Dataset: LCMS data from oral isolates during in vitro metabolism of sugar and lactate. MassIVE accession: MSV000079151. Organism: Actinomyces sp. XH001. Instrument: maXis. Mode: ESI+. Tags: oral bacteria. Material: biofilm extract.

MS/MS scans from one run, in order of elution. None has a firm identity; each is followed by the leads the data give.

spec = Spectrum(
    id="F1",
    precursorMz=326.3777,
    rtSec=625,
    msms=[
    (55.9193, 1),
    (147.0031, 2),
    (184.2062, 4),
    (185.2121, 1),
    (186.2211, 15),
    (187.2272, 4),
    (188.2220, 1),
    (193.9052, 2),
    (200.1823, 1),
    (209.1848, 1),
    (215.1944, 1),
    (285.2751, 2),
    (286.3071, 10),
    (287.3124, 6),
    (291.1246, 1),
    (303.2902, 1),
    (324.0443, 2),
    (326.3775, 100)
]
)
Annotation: [M]+ of C22H48N; a weak lead is Didecyl-dimethylammonium, CCCCCCCCCC[N+](C)(C)CCCCCCCCCC or something close to it.

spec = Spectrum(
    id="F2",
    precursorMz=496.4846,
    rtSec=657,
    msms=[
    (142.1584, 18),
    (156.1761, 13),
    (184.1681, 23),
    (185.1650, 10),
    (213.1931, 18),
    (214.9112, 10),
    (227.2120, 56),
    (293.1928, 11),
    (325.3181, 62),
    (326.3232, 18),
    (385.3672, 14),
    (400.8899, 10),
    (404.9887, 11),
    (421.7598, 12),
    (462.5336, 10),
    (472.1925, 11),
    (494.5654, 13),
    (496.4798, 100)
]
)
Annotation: Low-mass fragments fit 156.1761 C10H22N+, 142.1584 C9H20N+.

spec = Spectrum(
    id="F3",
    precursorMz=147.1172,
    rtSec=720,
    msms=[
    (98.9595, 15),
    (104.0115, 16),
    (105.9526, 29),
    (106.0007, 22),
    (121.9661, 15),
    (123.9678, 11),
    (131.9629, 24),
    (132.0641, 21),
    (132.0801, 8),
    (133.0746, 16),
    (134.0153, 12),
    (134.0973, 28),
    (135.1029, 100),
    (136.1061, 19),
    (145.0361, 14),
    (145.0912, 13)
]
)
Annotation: Tentative composition C11H15+. This ion alone may not settle the call. Some main peaks are unassigned, so the spectrum may be mixed.

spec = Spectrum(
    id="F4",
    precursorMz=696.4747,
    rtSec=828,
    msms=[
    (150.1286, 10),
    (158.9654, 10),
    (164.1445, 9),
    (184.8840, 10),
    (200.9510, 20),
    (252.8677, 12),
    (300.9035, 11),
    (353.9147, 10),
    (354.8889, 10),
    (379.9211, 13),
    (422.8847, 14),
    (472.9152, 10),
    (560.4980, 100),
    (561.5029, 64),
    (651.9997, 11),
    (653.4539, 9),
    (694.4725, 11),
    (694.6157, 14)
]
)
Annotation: Low-mass fragments fit 164.1445 C11H18N+, 150.1286 C10H16N+.
